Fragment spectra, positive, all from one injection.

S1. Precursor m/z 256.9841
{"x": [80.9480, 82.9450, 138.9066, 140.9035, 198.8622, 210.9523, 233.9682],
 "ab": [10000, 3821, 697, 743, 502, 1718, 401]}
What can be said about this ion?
Likely inorganic or metal-containing ion. Observed at 37 s.

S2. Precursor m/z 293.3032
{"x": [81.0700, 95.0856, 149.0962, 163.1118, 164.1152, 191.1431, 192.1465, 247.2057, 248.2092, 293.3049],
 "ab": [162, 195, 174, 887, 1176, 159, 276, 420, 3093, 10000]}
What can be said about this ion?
By mass alone: 81.0700 C6H9+. No formula scored well. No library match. Observed at 539 s.

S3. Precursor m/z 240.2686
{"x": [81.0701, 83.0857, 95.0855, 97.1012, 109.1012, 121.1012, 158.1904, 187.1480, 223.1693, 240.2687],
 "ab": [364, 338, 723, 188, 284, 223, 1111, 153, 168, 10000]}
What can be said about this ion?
Tentative composition C16H34N+. Observed at 516 s.
Chance of each structure for C16H33N [M+H]+: N-decylcyclohexanamine, CCCCCCCCCCNC1CCCCC1, p=26%; hexadec-7-en-1-amine, CCCCCCCCC=CCCCCCCN, p=5%; not listed, p=69%
Peak assignments: 81.0701 C6H9+; 83.0857 C6H11+; 95.0855 C7H11+; 97.1012 C7H13+; 109.1012 C8H13+; 158.1904 C10H24N+ (loss of C6H10); 240.2687 C16H34N+ (precursor)

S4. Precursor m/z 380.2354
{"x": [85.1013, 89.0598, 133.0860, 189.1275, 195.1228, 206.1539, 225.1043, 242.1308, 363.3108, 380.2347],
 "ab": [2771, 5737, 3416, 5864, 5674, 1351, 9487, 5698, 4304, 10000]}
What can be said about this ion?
By mass alone: 133.0860 C6H13O3+, 89.0598 C4H9O2+, 85.1013 C6H13+. Commonly read as 133.0860 (polyethylene glycol unit), 89.0598 (polyethylene glycol unit), though other structures fit. No formula scored well. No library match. Observed at 642 s.

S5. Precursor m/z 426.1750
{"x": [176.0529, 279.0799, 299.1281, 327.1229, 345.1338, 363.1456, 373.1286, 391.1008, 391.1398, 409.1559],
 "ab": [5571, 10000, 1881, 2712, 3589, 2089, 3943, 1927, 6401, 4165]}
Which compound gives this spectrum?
Tentative composition C20H28NO9+. Observed at 226 s.
Chance of each structure for C20H24O9 [M+NH4]+: Eurycomanone, C=C1C(O)C2(O)OCC34C(CC5C(C)=CC(=O)C(O)C5(C)C23)OC(=O)C(O)C14O, p=7%; CC1C(=O)OC2C(O)C34C5CC(C(C)(C)C)C36CC(=O)OC6OC4(C(=O)O5)C12O, p=6%; not listed, p=87%
Peak assignments: 299.1281 C18H19O4+; 327.1229 C19H19O5+ (loss of CH9NO4); 345.1338 C19H21O6+ (loss of CH7NO3); 373.1286 C20H21O7+ (loss of 2 H2O + NH3); 391.1398 C20H23O8+ (loss of H2O + NH3)

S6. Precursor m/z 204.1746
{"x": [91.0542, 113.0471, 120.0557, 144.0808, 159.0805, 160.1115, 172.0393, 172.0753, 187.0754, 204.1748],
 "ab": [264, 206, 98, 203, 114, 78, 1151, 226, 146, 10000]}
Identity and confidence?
Tentative composition C14H22N+. Another ion of the same compound would help confirm this. Observed at 360 s.

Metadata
Source given for the study: environmental samples
Instrument: Q Exactive
Study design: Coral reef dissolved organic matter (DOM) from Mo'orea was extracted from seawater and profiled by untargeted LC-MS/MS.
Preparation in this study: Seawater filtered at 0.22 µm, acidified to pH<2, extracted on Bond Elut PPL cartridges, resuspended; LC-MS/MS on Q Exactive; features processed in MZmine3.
Method: Q Exactive LC-MS/MS, PPL extract
Setting: coral reef, Mo'orea
Material: seawater DOM (PPL extract)
Project: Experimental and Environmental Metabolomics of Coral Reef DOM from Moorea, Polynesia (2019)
